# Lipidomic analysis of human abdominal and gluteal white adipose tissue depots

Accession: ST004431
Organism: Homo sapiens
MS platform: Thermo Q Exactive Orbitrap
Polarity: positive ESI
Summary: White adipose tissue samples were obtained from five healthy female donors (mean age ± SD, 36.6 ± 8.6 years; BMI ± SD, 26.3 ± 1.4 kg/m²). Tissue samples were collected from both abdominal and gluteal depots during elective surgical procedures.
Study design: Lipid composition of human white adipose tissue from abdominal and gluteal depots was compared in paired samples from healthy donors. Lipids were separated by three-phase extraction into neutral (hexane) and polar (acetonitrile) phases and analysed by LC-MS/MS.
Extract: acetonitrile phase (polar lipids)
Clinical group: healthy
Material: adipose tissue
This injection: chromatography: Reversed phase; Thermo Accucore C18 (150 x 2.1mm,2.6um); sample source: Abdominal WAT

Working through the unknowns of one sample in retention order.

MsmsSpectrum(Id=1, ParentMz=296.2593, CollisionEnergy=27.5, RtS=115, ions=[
    (57.0708, 282, "C4H9+"),
    (59.0500, 237, "C3H7O+"),
    (67.0550, 280, "C5H7+"),
    (69.0707, 362, "C5H9+"),
    (71.0863, 363, "C5H11+"),
    (80.9487, 999),
    (81.0707, 648, "C6H9+"),
    (83.0863, 351, "C6H11+"),
    (87.0447, 210, "C4H7O2+"),
    (90.9773, 523),
    (93.0705, 201, "C7H9+"),
    (95.0861, 739, "C7H11+"),
    (96.9623, 174),
    (96.9651, 213),
    (101.0602, 228, "C5H9O2+"),
    (107.0861, 337, "C8H11+"),
    (107.9674, 284),
    (109.1017, 543, "C8H13+"),
    (121.1017, 450, "C9H13+"),
    (123.1173, 299, "C9H15+"),
    (135.1172, 506, "C10H15+"),
    (141.1279, 333, "C9H17O+"),
    (153.1277, 876, "C10H17O+"),
    (164.9209, 541),
    (233.2267, 175, "C17H29+ (CH5NO2 lost)"),
    (251.2368, 182, "C17H31O+ (CH3NO lost)"),
    (261.2221, 481, "C18H29O+ (H2O + NH3 lost)"),
    (279.2322, 608, "C18H31O2+ (NH3 lost)")
])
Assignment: Ion formula C18H34NO2+; adduct and structure open.

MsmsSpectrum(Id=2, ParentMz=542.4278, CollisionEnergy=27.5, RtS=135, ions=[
    (57.0708, 527, "C4H9+"),
    (59.0500, 67, "C3H7O+"),
    (69.0709, 66, "C5H9+"),
    (71.0864, 614, "C5H11+"),
    (80.9484, 63),
    (83.0862, 61, "C6H11+"),
    (85.1019, 644, "C6H13+"),
    (86.0972, 69),
    (87.0447, 50, "C4H7O2+"),
    (87.0813, 60, "C5H11O+"),
    (89.0604, 999, "C4H9O2+"),
    (96.9641, 144),
    (97.1019, 49, "C7H13+"),
    (99.1176, 104, "C7H15+"),
    (107.0707, 91, "C4H11O3+"),
    (131.0708, 55, "C6H11O3+"),
    (133.0863, 937, "C6H13O3+"),
    (141.1642, 61, "C10H21+"),
    (146.9821, 159),
    (149.1175, 194, "C7H17O3+"),
    (164.9209, 49),
    (177.1124, 229, "C8H17O4+"),
    (184.0740, 71),
    (201.9573, 46),
    (327.2025, 95, "C14H31O8+"),
    (400.3503, 45),
    (415.7124, 46),
    (483.2475, 56)
])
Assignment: [M+NH4]+ of C27H56O9; a weak lead is CCCCCCCCCCCOCCOCCOCCOCCOCCOCCOCCOCCO or something close to it.
Possible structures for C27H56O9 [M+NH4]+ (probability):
- 0.57 CCCCCCCCCCCOCCOCCOCCOCCOCCOCCOCCOCCO
- 0.43 something else

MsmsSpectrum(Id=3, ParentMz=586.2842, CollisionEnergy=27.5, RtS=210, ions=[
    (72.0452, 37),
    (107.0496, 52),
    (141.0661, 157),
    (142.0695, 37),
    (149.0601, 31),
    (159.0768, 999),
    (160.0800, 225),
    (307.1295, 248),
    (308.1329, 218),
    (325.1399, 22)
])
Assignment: Fragments with one fitting formula: 159.0768 C6H11N2O3+, 141.0661 C6H9N2O2+, 107.0496 C7H7O+. The spectrum may be mixed.

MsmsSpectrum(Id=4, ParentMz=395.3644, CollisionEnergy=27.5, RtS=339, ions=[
    (57.0708, 44, "C4H9+"),
    (69.0707, 62, "C5H9+"),
    (71.0863, 51, "C5H11+"),
    (81.0706, 30, "C6H9+"),
    (83.0863, 51, "C6H11+"),
    (85.1018, 18),
    (89.0604, 104),
    (95.0862, 38, "C7H11+"),
    (96.9632, 44),
    (97.1019, 41, "C7H13+"),
    (107.0862, 20),
    (109.1018, 49, "C8H13+"),
    (111.1174, 29, "C8H15+"),
    (121.1014, 36, "C9H13+"),
    (123.1174, 39, "C9H15+"),
    (133.0861, 75),
    (135.1174, 53, "C10H15+"),
    (140.1622, 17),
    (151.1485, 24, "C11H19+"),
    (163.1486, 20),
    (164.9211, 45),
    (177.1125, 22),
    (195.1231, 28),
    (197.2018, 361, "C12H25N2+"),
    (224.8760, 22),
    (327.2285, 40),
    (377.3532, 550, "C24H45N2O+ (H2O lost)"),
    (395.3644, 999, "C24H47N2O2+ precursor")
])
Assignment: Best ion formula, uncertain: C24H47N2O2+.
Possible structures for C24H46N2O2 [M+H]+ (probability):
- 0.35 1,14-diazacyclohexacosane-2,15-dione, O=C1CCCCCCCCCCCNC(=O)CCCCCCCCCCCN1
- 0.65 something else

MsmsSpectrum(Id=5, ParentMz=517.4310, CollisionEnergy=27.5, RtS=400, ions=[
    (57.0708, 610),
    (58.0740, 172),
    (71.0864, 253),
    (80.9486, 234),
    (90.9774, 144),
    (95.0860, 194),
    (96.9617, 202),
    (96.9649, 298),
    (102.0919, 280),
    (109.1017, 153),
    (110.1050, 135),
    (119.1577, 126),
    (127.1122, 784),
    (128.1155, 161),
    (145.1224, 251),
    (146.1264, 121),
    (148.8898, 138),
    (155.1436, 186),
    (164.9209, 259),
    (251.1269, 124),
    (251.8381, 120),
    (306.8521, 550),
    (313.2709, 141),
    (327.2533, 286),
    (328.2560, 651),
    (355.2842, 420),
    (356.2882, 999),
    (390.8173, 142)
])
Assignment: Ion formula C29H58NO6+; adduct and structure open. The selected precursor is its M+1 isotope peak.

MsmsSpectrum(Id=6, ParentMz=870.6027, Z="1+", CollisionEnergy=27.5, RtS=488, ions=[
    (86.0972, 72, "C5H12N+"),
    (125.0003, 20),
    (184.0738, 999, "C5H15NO4P+")
])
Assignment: Best ion formula, uncertain: C51H85NO8P+. Class: Glycerophospholipids.

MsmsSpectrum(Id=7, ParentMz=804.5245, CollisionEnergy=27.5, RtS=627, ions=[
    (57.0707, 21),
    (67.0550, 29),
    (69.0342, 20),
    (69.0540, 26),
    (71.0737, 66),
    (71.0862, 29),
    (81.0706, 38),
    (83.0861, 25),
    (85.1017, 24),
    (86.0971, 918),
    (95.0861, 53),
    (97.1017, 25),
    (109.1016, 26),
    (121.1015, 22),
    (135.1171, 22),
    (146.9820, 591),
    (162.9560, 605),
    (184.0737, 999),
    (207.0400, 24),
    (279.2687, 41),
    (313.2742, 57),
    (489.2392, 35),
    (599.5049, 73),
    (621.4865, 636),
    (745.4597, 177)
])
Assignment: Fragments with one fitting formula: 95.0861 C7H11+, 86.0971 C5H12N+.

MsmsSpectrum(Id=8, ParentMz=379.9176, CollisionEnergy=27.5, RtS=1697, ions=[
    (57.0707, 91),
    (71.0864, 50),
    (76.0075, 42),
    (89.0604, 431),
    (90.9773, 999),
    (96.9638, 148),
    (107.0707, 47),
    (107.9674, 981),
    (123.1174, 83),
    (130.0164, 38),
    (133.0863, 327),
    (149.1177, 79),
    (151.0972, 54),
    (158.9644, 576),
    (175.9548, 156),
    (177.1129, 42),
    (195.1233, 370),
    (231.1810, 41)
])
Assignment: Probably not a sample metabolite as such: salt cluster ion, C4H4NO11Na6+.

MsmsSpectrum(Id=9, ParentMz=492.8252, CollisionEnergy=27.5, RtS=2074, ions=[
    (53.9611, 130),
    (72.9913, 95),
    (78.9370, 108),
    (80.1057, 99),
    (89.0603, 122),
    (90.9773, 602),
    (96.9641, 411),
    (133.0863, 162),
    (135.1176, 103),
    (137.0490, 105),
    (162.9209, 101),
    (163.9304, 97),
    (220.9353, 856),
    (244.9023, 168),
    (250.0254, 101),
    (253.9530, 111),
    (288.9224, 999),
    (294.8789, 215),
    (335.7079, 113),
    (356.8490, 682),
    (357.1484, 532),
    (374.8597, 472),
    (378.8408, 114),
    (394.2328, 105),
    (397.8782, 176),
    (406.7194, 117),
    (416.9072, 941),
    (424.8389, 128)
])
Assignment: Likely inorganic or metal-containing ion. The spectrum may be mixed.
